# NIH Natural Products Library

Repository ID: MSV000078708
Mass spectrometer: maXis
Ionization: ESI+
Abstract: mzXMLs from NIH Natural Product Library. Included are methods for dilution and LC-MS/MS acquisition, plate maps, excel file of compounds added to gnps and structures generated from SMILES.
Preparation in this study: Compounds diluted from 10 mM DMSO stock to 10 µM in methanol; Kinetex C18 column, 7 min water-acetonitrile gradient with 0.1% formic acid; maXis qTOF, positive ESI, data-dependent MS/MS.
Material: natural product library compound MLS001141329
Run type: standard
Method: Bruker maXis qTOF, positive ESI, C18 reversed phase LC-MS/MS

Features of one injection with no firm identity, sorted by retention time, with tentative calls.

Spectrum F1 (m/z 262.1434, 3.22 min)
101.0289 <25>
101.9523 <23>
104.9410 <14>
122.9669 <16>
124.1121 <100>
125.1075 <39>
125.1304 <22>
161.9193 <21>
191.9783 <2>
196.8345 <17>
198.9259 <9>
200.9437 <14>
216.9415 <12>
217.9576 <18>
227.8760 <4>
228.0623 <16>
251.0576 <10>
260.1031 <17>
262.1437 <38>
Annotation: Ion formula probably C15H20NO3+. This scan alone may not settle the call. Much of the strong signal is not assigned to this ion.

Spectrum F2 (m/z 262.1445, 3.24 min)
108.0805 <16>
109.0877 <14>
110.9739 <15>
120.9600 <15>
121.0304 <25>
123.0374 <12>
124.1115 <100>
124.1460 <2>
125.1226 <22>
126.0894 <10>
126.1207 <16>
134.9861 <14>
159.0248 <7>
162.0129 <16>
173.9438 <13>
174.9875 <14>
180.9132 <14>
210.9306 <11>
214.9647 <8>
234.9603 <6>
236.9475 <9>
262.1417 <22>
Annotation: Tentatively Cochlearine, CN1C2CCC1CC(OC(=O)c1cccc(O)c1)C2 (C15H19NO3, [M+H]+).

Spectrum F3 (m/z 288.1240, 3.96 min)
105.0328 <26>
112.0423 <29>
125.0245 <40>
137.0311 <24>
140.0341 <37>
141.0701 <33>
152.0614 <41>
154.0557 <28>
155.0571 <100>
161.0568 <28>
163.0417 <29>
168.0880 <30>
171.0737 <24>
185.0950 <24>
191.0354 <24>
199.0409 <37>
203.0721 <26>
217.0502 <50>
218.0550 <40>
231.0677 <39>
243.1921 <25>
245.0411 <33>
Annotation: [M+H]+ of C16H17NO4, probably Pyrophen, COc1cc(C(Cc2ccccc2)NC(C)=O)oc(=O)c1. Likely class: Kavalactones.
Structure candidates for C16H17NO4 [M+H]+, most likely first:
- Pyrophen, COc1cc(C(Cc2ccccc2)NC(C)=O)oc(=O)c1: 83%
- other: 17%
Peak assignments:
- m/z 105.0328 C7H5O+
- m/z 125.0245 C6H5O3+ (*c1cc(OC)cc(=O)o1)
- m/z 140.0341 C6H6NO3+
- m/z 141.0701 C11H9+
- m/z 185.0950 C13H13O+
- m/z 191.0354 C10H7O4+
- m/z 199.0409 C12H7O3+
- m/z 203.0721 C12H11O3+
- m/z 217.0502 C12H9O4+
- m/z 231.0677 C13H11O4+

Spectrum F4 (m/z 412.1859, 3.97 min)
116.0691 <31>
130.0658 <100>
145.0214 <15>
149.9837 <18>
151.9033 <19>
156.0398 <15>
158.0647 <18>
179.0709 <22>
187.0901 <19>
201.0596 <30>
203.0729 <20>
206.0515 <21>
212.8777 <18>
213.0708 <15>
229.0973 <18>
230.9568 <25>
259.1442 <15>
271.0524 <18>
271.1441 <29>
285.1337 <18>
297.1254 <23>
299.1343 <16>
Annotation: Ion formula probably C22H26N3O5+. This scan alone may not settle the call.
Peak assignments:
- m/z 116.0691 C5H10NO2+
- m/z 130.0658 C9H8N+
- m/z 156.0398 C5H6N3O3+
- m/z 179.0709 C10H11O3+
- m/z 213.0708 C17H9+
- m/z 229.0973 C13H13N2O2+
- m/z 259.1442 C15H19N2O2+
- m/z 271.1441 C16H19N2O2+
- m/z 297.1254 C17H17N2O3+

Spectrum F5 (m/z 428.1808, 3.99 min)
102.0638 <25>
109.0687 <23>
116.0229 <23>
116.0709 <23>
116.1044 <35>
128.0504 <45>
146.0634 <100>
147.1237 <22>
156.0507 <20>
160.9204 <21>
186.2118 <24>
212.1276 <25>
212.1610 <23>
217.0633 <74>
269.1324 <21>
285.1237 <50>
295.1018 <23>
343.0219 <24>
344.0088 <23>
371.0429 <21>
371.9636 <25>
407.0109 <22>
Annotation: Ion formula probably C22H26N3O6+. This scan alone may not settle the call.

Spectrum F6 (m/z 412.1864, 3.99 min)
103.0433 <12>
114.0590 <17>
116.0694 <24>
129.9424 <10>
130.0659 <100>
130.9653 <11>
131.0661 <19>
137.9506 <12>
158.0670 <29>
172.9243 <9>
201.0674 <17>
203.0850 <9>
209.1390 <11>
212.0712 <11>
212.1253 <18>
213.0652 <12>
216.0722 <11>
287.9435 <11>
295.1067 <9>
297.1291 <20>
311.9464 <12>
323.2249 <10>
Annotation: Ion formula probably C22H26N3O5+. This scan alone may not settle the call.
Peak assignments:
- m/z 116.0694 C5H10NO2+
- m/z 130.0659 C9H8N+
- m/z 201.0674 C11H9N2O2+
- m/z 203.0850 C16H11+
- m/z 212.0712 C13H10NO2+
- m/z 212.1253 C6H18N3O5+
- m/z 213.0652 C12H9N2O2+
- m/z 295.1067 C17H15N2O3+

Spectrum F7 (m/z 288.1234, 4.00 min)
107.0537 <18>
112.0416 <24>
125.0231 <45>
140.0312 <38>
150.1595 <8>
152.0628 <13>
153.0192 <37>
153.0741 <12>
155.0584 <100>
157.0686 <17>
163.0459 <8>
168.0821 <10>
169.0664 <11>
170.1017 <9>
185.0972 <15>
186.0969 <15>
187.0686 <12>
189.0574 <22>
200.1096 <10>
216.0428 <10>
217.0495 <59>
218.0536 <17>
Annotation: [M+H]+ of C16H17NO4, probably Pyrophen, COc1cc(C(Cc2ccccc2)NC(C)=O)oc(=O)c1.
Structure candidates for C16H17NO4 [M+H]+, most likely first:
- Pyrophen, COc1cc(C(Cc2ccccc2)NC(C)=O)oc(=O)c1: 83%
- other: 17%
Peak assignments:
- m/z 125.0231 C6H5O3+ (*c1cc(OC)cc(=O)o1)
- m/z 153.0192 C7H5O4+
- m/z 168.0821 C12H10N+
- m/z 169.0664 C12H9O+
- m/z 185.0972 C13H13O+
- m/z 200.1096 C13H14NO+
- m/z 217.0495 C12H9O4+

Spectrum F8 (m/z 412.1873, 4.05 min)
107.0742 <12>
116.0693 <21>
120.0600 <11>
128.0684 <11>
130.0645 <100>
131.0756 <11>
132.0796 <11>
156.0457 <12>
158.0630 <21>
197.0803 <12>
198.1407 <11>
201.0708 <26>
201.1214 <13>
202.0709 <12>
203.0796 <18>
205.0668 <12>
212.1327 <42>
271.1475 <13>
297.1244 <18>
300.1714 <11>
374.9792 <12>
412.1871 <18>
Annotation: Ion formula probably C22H26N3O5+.
Peak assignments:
- m/z 116.0693 C5H10NO2+
- m/z 130.0645 C9H8N+
- m/z 132.0796 C9H10N+
- m/z 156.0457 C10H6NO+
- m/z 197.0803 C10H13O4+
- m/z 201.0708 C16H9+
- m/z 202.0709 C8H12NO5+
- m/z 205.0668 C15H9O+
- m/z 297.1244 C17H17N2O3+
- m/z 300.1714 C17H22N3O2+
- m/z 412.1871 precursor

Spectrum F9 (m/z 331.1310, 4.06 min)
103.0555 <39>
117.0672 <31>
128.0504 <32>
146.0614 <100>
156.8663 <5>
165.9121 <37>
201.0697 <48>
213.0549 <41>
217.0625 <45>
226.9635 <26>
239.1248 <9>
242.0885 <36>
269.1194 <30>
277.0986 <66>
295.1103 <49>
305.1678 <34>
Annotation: Formula candidates: C17H19N2O5+, score 0.10. Losses from the precursor: 2 H2O to 295.1103, 3 H2O to 277.0986, C8H13NO5 to 128.0504.

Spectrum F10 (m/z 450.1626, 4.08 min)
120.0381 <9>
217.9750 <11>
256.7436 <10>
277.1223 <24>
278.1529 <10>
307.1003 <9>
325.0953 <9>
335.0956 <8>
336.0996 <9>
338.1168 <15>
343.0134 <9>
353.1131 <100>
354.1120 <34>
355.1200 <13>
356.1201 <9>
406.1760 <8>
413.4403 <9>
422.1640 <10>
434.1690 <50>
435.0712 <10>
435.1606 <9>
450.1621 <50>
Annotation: Ion formula probably C22H25N3NaO6+. Another ion of the same compound would help confirm this.
Peak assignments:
- m/z 307.1003 C19H15O4+
- m/z 335.0956 C20H15O5+
- m/z 356.1201 C16H19N3NaO5+
- m/z 406.1760 C21H25N3NaO4+
- m/z 450.1621 precursor

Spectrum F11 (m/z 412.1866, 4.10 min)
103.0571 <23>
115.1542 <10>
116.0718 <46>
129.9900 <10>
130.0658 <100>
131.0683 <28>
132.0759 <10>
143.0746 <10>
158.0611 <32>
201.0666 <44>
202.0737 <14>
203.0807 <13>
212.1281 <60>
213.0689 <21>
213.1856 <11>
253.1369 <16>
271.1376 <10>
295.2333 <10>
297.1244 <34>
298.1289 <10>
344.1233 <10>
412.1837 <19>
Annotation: Ion formula probably C22H26N3O5+.
Peak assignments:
- m/z 116.0718 C5H10NO2+
- m/z 130.0658 C9H8N+
- m/z 132.0759 C4H10N3O2+
- m/z 158.0611 C10H8NO+
- m/z 201.0666 C11H9N2O2+
- m/z 203.0807 C11H11N2O2+
- m/z 212.1281 C11H18NO3+
- m/z 253.1369 C16H17N2O+
- m/z 297.1244 C17H17N2O3+
- m/z 344.1233 C17H18N3O5+
- m/z 412.1837 precursor

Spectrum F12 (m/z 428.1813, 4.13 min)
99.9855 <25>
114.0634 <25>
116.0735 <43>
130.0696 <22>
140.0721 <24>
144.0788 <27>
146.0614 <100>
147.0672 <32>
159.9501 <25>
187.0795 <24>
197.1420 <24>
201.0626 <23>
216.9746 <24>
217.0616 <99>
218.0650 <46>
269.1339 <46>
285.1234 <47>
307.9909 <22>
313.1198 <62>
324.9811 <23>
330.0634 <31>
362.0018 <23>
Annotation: Ion formula probably C22H26N3O6+. This scan alone may not settle the call.
Peak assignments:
- m/z 140.0721 C7H10NO2+
- m/z 146.0614 C9H8NO+
- m/z 217.0616 C11H9N2O3+
- m/z 269.1339 C21H17+
- m/z 285.1234 C16H17N2O3+
- m/z 313.1198 C17H17N2O4+

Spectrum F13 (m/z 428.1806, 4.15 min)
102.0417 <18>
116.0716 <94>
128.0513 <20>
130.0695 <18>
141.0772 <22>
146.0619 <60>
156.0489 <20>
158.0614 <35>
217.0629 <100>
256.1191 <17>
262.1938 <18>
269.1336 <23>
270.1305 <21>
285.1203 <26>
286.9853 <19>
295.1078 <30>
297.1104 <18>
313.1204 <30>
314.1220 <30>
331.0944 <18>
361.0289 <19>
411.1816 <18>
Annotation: Ion formula probably C22H26N3O6+.
Peak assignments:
- m/z 116.0716 C5H10NO2+
- m/z 128.0513 C9H6N+
- m/z 146.0619 C9H8NO+
- m/z 156.0489 C3H10NO6+
- m/z 158.0614 C10H8NO+
- m/z 256.1191 C12H18NO5+
- m/z 269.1336 C21H17+
- m/z 270.1305 C20H16N+
- m/z 295.1078 C17H15N2O3+
- m/z 313.1204 C17H17N2O4+
- m/z 314.1220 C21H16NO2+

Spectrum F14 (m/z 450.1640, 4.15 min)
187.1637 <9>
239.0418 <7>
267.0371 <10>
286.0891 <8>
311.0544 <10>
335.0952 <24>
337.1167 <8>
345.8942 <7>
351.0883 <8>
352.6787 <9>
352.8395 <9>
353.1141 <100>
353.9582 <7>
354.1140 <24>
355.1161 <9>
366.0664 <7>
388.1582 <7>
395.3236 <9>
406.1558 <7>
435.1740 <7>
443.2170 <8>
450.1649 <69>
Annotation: Ion formula probably C22H25N3NaO6+. Another ion of the same compound would help confirm this.
Peak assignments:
- m/z 239.0418 C11H8N2NaO3+
- m/z 267.0371 C12H8N2NaO4+
- m/z 286.0891 C19H12NO2+
- m/z 335.0952 C20H15O5+
- m/z 366.0664 C16H13N3NaO6+
- m/z 450.1649 precursor

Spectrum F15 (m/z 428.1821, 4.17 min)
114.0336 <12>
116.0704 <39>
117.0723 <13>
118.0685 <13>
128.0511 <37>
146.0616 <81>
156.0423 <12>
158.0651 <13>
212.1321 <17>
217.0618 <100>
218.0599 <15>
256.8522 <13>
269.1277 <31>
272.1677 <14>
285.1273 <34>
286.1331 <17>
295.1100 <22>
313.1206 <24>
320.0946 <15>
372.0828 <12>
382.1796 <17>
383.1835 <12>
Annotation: Ion formula probably C22H26N3O6+. This scan alone may not settle the call.
Peak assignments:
- m/z 116.0704 C5H10NO2+
- m/z 128.0511 C9H6N+
- m/z 146.0616 C9H8NO+
- m/z 217.0618 C11H9N2O3+
- m/z 218.0599 C15H8NO+
- m/z 269.1277 C16H17N2O2+
- m/z 272.1677 C17H22NO2+
- m/z 286.1331 C19H16N3+
- m/z 295.1100 C17H15N2O3+
- m/z 313.1206 C17H17N2O4+
- m/z 320.0946 C19H14NO4+
- m/z 382.1796 C21H24N3O4+

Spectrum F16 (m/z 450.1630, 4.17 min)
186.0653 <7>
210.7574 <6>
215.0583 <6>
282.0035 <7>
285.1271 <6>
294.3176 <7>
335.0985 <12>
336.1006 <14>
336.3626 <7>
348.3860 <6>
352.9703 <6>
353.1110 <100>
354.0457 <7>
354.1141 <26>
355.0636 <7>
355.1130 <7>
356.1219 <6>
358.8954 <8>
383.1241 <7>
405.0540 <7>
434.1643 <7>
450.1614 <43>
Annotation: Ion formula probably C22H25N3NaO6+. Another ion of the same compound would help confirm this.
Peak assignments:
- m/z 215.0583 C13H8N2Na+
- m/z 335.0985 C17H16N2NaO4+
- m/z 355.1130 C18H20NaO6+
- m/z 450.1614 precursor

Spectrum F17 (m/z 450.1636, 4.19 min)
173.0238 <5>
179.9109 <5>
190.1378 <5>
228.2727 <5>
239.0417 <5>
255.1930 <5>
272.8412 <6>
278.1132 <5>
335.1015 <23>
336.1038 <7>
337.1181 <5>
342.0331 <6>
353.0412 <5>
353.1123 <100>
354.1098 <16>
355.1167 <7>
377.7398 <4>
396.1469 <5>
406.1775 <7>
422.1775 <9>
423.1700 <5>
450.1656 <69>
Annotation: Ion formula probably C22H25N3NaO6+. Another ion of the same compound would help confirm this.
Peak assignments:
- m/z 239.0417 C11H8N2NaO3+
- m/z 406.1775 C21H25N3NaO4+
- m/z 450.1656 precursor

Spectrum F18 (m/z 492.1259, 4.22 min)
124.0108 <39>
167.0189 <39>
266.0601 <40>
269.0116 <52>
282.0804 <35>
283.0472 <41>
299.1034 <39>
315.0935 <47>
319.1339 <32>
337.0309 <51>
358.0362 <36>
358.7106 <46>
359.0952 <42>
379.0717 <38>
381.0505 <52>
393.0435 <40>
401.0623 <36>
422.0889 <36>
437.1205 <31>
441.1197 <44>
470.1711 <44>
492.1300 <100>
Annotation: Likely COc1ccc(C=C2Oc3cc(OCC(=O)N4CC(O)CC4C(=O)O)ccc3C2=O)cc1OC or a close isomer (C24H23NO9, [M+Na]+). Another ion of the same compound would help confirm this.
Peak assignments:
- m/z 167.0189 C4H7O7+
- m/z 283.0472 C12H11O8+
- m/z 299.1034 C19H16NaO2+
- m/z 337.0309 C16H10NaO7+
- m/z 359.0952 C22H15O5+
- m/z 401.0623 C21H14NaO7+
- m/z 492.1300 precursor

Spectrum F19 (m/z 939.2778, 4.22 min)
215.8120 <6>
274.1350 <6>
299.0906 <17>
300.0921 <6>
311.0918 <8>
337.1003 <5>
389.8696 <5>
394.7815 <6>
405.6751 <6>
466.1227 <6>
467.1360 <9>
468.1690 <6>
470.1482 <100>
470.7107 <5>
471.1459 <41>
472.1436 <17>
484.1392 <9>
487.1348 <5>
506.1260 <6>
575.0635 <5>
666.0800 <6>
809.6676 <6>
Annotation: Tentatively COc1ccc(C=C2Oc3cc(OCC(=O)N4CC(O)CC4C(=O)O)ccc3C2=O)cc1OC or a related isomer (C24H23NO9, [2M+H]+). Another ion of the same compound would help confirm this.
Peak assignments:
- m/z 666.0800 C30H20NO17+

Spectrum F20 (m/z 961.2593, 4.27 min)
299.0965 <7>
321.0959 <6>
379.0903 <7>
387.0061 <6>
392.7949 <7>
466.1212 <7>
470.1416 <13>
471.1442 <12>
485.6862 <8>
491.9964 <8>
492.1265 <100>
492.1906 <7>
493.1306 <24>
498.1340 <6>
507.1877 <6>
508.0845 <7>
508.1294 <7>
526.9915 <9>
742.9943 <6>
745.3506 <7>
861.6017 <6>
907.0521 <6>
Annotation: Likely COc1ccc(C=C2Oc3cc(OCC(=O)N4CC(O)CC4C(=O)O)ccc3C2=O)cc1OC or a close isomer (C24H23NO9, [2M+Na]+). Another ion of the same compound would help confirm this.
Peak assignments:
- m/z 299.0965 C10H19O10+

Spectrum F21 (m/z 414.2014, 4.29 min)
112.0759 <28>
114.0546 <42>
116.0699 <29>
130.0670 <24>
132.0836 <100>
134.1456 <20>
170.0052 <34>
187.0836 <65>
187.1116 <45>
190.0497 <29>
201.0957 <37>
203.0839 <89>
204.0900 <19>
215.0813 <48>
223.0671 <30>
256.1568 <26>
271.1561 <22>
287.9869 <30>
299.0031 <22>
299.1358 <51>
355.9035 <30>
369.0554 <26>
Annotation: Composition C22H28N3O5+; not identified further.
Peak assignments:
- m/z 112.0759 C6H10NO+
- m/z 114.0546 C5H8NO2+
- m/z 116.0699 C5H10NO2+
- m/z 130.0670 C9H8N+
- m/z 187.1116 C13H15O+
- m/z 190.0497 C10H8NO3+
- m/z 215.0813 C12H11N2O2+
- m/z 256.1568 C13H22NO4+
- m/z 271.1561 C14H23O5+

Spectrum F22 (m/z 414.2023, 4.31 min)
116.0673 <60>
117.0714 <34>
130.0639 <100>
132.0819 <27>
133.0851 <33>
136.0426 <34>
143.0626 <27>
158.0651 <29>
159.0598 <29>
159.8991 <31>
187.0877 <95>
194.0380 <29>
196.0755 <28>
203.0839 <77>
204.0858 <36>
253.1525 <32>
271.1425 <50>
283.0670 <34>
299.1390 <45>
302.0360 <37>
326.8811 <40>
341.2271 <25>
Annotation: Likely O=C(O)C1CCCN1C(=O)CCCCCN1C(=O)C2Cc3ccccc3CN2C1=O or a close isomer (C22H27N3O5, [M+H]+).
Structure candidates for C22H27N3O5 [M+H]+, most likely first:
- O=C(O)C1CCCN1C(=O)CCCCCN1C(=O)C2Cc3ccccc3CN2C1=O: 43%
- O=C(O)C1CCCN1C(=O)CCCCCn1c(O)c2n(c1=O)Cc1ccccc1C2: 15%
- other: 42%
Peak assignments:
- m/z 117.0714 C9H9+
- m/z 130.0639 C9H8N+
- m/z 132.0819 C9H10N+
- m/z 143.0626 C9H7N2+
- m/z 187.0877 C11H11N2O+
- m/z 196.0755 C13H10NO+
- m/z 253.1525 C13H21N2O3+
- m/z 299.1390 C17H19N2O3+
